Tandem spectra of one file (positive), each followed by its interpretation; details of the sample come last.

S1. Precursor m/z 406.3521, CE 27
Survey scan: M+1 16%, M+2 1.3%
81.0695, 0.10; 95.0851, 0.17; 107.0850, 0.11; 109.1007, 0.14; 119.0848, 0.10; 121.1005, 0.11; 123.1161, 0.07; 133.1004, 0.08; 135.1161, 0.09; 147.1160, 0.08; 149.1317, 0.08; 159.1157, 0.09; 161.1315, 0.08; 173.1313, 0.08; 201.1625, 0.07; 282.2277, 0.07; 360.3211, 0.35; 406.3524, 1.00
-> Tentative composition C30H45+. What was isolated is the M+1 isotope of that ion. Observed at 5.9 min.

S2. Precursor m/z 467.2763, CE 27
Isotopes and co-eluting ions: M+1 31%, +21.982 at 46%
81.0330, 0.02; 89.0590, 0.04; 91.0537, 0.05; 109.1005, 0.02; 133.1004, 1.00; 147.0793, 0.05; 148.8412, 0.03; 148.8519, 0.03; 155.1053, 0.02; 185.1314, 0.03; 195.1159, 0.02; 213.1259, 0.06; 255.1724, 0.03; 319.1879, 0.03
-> Small ions: 133.1004 C10H13+. Candidate ion formulas, none certain: C22H44O8P+, score 0.35; C29H39O5+, score 0.08. Observed at 5.8 min.

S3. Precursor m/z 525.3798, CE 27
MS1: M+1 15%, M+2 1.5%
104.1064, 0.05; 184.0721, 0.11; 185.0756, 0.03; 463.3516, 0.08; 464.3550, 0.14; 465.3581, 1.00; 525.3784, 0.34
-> Tentative composition C32H52NaO4+. What was isolated is the M+2 isotope of that ion. Observed at 5.9 min.

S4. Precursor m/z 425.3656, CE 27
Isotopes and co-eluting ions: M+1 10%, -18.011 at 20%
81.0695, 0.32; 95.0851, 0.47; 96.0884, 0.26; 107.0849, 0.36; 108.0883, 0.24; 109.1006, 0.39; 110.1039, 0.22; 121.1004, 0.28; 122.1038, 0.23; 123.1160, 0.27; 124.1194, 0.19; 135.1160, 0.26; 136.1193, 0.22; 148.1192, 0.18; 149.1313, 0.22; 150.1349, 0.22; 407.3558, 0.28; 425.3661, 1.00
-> Small ions: 149.1313 C11H17+, 135.1160 C10H15+, 123.1160 C9H15+, 121.1004 C9H13+, 109.1006 C8H13+, 107.0849 C8H11+, 95.0851 C7H11+, 81.0695 C6H9+. Candidate ion formulas, none certain: C26H49O4+, score 0.45. Observed at 5.9 min.

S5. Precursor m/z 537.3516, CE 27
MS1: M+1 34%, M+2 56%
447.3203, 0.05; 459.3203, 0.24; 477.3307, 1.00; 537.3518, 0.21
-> Tentative composition C32H50NaO5+. Observed at 5.9 min.
Fragment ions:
  477.3307 C30H46NaO3+
  537.3518 C32H50NaO5+ (precursor)
Candidates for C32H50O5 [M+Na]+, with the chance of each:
  0.37 Alisol B 23-acetate, CC(=O)OC(CC(C)C1=C2CC(O)C3C4(C)CCC(=O)C(C)(C)C4CCC3(C)C2(C)CC1)C1OC1(C)C
  0.09 Integracide B, C=C(CCC(C)C1CC=C2C3=C(C(O)C(OC(C)=O)C21C)C1(C)CC(O)C(O)C(C)(C)C1CC3)C(C)C
  0.54 other

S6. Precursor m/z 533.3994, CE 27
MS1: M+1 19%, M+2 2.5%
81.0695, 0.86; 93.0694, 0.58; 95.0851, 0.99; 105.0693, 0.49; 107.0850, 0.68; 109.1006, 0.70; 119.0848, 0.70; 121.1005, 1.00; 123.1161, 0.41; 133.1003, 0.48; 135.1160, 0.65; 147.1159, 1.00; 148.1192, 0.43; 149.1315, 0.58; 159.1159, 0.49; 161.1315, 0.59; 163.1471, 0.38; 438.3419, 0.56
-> Ion C32H54NO5+, likely [M+NH4]+ of C32H50O5; structure open. What was isolated is the M+1 isotope of that ion. Observed at 5.8 min.

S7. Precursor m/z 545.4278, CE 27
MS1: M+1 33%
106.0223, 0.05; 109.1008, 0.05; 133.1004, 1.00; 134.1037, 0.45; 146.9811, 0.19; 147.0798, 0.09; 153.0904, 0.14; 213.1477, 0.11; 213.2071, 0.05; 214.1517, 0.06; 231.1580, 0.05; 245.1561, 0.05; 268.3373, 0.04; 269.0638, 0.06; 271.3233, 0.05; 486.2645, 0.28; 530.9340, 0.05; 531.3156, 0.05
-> Small ions: 133.1004 C10H13+, 109.1008 C8H13+. Observed at 5.9 min.

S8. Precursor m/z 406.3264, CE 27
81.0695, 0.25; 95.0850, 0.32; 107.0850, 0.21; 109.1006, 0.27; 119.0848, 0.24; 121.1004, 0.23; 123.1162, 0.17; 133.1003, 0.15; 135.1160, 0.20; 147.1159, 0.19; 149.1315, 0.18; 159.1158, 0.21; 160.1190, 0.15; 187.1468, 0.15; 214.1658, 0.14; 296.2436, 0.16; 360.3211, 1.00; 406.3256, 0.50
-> Tentative composition C23H45NNaO3+. This scan alone may not settle the call. The spectrum may be mixed. Observed at 5.9 min.
Fragment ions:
  81.0695 C6H9+
  95.0850 C7H11+
  107.0850 C8H11+
  109.1006 C8H13+
  119.0848 C9H11+
  121.1004 C9H13+
  123.1162 C9H15+
  133.1003 C10H13+
  135.1160 C10H15+
  147.1159 C11H15+
  149.1315 C11H17+
  159.1158 C12H15+
  187.1468 C14H19+
  360.3211 C22H43NNaO+
  406.3256 C23H45NNaO3+ (precursor)

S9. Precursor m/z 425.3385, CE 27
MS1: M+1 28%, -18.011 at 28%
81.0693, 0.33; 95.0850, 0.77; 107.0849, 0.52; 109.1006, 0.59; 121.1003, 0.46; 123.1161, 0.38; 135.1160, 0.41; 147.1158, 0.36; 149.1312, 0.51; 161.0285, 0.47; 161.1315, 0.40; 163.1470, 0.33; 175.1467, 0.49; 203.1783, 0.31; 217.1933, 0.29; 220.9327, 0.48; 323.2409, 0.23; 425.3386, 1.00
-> Tentative composition C29H45O2+. Observed at 5.8 min.
Fragment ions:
  81.0693 C6H9+
  95.0850 C7H11+
  107.0849 C8H11+
  109.1006 C8H13+
  121.1003 C9H13+
  123.1161 C9H15+
  135.1160 C10H15+
  147.1158 C11H15+
  149.1312 C11H17+
  161.1315 C12H17+
  163.1470 C12H19+
  175.1467 C13H19+
  203.1783 C15H23+
  217.1933 C16H25+
  425.3386 C29H45O2+ (precursor)

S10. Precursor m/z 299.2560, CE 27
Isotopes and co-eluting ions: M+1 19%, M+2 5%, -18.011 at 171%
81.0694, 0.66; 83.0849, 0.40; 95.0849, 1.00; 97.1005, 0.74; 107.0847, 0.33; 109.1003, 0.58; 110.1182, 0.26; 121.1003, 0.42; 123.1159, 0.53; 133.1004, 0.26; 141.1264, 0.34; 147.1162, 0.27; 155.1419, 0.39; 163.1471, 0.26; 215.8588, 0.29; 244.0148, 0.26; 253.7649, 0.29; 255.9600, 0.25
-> The ion is C18H35O3+. This scan alone may not settle the call. Observed at 5.7 min.
Fragment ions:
  81.0694 C6H9+
  83.0849 C6H11+
  95.0849 C7H11+
  97.1005 C7H13+
  107.0847 C8H11+
  109.1003 C8H13+
  121.1003 C9H13+
  123.1159 C9H15+
  133.1004 C10H13+
  141.1264 C9H17O+
  147.1162 C11H15+
  155.1419 C10H19O+
  163.1471 C12H19+

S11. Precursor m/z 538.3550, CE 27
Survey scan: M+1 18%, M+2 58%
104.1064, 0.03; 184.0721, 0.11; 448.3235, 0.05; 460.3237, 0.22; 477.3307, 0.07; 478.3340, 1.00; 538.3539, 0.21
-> Precursor loses C2H4O2 to 478.3340. Candidate ion formulas, none certain: C26H52NO10+, score 0.21. Observed at 5.9 min.

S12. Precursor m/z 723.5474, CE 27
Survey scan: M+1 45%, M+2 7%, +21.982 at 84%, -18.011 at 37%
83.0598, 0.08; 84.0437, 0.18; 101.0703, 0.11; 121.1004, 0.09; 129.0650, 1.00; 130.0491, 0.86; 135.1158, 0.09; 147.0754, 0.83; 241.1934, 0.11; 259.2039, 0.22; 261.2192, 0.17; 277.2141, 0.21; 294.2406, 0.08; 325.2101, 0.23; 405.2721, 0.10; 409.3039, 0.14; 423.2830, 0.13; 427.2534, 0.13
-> Small ions: 135.1158 C10H15+, 130.0491 C5H8NO3+, 121.1004 C9H13+, 101.0703 C4H9N2O+, 84.0437 C4H6NO+, 83.0598 C4H7N2+. Possible markers: 84.0437 (glutamate or glutamine fragment). Observed at 5.9 min.

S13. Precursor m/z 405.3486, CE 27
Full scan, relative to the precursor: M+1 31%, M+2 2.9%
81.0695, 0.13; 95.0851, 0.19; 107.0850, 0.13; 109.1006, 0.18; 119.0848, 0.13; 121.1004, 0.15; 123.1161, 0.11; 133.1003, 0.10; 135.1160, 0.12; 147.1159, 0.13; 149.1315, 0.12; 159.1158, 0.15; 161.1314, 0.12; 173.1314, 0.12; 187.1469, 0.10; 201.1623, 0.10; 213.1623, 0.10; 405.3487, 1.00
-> Tentative composition C30H45+. Observed at 5.9 min.
Fragment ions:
  81.0695 C6H9+
  95.0851 C7H11+
  107.0850 C8H11+
  109.1006 C8H13+
  119.0848 C9H11+
  121.1004 C9H13+
  123.1161 C9H15+
  133.1003 C10H13+
  135.1160 C10H15+
  147.1159 C11H15+
  149.1315 C11H17+
  159.1158 C12H15+
  161.1314 C12H17+
  173.1314 C13H17+
  187.1469 C14H19+
  201.1623 C15H21+
  213.1623 C16H21+
  405.3487 C30H45+ (precursor)

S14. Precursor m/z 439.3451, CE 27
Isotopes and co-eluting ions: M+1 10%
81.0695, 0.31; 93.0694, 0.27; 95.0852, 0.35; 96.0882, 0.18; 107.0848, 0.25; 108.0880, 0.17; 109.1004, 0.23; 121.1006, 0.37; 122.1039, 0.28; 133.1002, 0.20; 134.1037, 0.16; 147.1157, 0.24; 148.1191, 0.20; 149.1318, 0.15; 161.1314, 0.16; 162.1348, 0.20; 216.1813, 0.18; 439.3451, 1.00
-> Small ions: 161.1314 C12H17+, 149.1318 C11H17+, 147.1157 C11H15+, 133.1002 C10H13+, 121.1006 C9H13+, 109.1004 C8H13+, 107.0848 C8H11+, 95.0852 C7H11+, 93.0694 C7H9+, 81.0695 C6H9+. Observed at 5.7 min.

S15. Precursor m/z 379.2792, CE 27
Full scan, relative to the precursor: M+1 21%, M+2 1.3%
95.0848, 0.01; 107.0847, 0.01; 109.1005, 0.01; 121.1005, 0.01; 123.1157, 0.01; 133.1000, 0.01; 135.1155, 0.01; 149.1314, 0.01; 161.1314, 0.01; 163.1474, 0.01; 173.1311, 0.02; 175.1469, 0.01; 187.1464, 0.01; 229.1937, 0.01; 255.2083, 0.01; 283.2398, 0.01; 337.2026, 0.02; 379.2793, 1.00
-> Tentative composition C21H40NaO4+. This ion alone may not settle the call. Observed at 5.9 min.
Fragment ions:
  95.0848 C7H11+
  107.0847 C8H11+
  109.1005 C8H13+
  121.1005 C9H13+
  123.1157 C9H15+
  133.1000 C10H13+
  135.1155 C10H15+
  149.1314 C11H17+
  161.1314 C12H17+
  163.1474 C12H19+
  173.1311 C13H17+
  175.1469 C13H19+
  187.1464 C14H19+
  255.2083 C19H27+
  379.2793 C21H40NaO4+ (precursor)

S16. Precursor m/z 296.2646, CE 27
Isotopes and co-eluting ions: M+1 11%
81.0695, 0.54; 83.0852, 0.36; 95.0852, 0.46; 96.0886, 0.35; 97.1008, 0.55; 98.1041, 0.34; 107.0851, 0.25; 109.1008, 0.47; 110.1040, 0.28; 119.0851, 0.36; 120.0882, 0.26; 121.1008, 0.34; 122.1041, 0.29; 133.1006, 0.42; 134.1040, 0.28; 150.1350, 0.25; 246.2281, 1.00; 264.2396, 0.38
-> Tentative composition C19H35O2+. What was isolated is the M+1 isotope of that ion. Observed at 5.8 min.

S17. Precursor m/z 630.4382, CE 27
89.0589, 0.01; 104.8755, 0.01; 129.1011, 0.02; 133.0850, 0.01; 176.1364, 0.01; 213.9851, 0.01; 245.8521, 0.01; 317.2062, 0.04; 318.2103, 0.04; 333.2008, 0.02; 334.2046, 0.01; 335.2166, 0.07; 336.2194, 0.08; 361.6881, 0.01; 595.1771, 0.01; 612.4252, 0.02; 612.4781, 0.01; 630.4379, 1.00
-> Precursor loses H2O to 612.4252. Small ions: 89.0589 C4H9O2+. Possible markers: 89.0589 (polyethylene glycol unit). Observed at 5.9 min.

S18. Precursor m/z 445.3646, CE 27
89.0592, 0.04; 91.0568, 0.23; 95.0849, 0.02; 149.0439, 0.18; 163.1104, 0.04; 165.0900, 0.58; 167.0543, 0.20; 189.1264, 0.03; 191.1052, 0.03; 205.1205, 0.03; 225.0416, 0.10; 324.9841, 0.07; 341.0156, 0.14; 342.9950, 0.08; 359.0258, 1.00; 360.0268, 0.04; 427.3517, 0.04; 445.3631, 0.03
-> Tentative composition C29H49O3+. Some main peaks are unassigned, so the spectrum may be mixed. The spectrum may be mixed. Observed at 5.9 min.

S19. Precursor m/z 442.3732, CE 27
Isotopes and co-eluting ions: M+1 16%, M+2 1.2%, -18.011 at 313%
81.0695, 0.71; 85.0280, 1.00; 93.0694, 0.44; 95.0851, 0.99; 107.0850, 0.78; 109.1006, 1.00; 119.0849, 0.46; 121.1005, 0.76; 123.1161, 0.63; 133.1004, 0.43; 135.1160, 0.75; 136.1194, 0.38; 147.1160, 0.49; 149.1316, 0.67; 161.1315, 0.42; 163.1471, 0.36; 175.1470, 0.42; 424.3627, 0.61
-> The ion is C30H49O2+. Likely class: Prenol lipids. What was isolated is the M+1 isotope of that ion. Observed at 5.9 min.

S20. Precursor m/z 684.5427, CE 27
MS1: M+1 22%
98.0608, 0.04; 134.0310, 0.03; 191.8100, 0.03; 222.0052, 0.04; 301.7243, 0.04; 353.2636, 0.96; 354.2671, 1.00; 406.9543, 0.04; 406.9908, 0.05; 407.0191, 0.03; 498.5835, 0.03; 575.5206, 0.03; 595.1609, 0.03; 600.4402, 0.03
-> Tentative composition C38H76NaO8+. What was isolated is the M+1 isotope of that ion. Observed at 5.7 min.

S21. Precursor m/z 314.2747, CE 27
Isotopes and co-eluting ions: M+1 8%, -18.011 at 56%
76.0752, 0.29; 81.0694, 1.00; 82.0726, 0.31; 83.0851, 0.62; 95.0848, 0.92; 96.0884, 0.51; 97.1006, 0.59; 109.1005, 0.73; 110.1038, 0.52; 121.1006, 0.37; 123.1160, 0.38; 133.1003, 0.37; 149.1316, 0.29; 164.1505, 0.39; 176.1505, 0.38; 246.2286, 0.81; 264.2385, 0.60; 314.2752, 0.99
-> Tentative composition C19H37O3+. What was isolated is the M+1 isotope of that ion. Observed at 5.8 min.

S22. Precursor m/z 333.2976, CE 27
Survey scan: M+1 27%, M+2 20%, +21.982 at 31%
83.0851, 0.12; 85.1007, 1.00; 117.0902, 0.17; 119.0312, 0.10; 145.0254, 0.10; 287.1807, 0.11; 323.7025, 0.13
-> Tentative composition C19H41O4+. Observed at 5.8 min.
Fragment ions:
  83.0851 C6H11+
  85.1007 C6H13+
  117.0902 C6H13O2+

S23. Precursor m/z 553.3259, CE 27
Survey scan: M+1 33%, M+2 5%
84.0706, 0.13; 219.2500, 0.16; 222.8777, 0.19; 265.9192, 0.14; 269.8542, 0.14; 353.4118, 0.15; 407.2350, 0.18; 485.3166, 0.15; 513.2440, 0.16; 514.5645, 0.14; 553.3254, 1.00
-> Tentative composition C32H50KO5+. This ion alone may not settle the call. Observed at 5.8 min.

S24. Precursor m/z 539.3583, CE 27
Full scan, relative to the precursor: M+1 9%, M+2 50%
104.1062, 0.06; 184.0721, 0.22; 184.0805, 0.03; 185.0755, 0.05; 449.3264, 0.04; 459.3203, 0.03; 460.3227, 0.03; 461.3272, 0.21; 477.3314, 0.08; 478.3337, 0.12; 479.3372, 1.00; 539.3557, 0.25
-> Precursor loses C2H4O2 to 479.3372. Small ions: 104.1062 C5H14NO+. Observed at 5.8 min.

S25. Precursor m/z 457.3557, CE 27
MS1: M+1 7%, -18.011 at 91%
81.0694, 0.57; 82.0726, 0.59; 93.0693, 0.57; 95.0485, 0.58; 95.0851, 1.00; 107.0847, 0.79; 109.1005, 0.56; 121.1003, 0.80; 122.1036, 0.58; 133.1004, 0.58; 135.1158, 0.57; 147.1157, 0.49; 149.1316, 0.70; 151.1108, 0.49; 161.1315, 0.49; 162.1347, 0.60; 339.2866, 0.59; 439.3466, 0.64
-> Small ions: 161.1315 C12H17+, 149.1316 C11H17+, 147.1157 C11H15+, 135.1158 C10H15+, 133.1004 C10H13+, 121.1003 C9H13+, 109.1005 C8H13+, 107.0847 C8H11+, 95.0851 C7H11+, 93.0693 C7H9+, 81.0694 C6H9+. Observed at 5.8 min.

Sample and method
Sample origin: Helicoverpa armigera
Mass spectrometer: Thermo Fusion Tribrid Orbitrap
Material: whole larvae
Treatment: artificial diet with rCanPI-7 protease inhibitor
Method: positive mode
Time: early response (0.5-6 h)
Medium: artificial diet
Sample metadata: sample source: Early
Project: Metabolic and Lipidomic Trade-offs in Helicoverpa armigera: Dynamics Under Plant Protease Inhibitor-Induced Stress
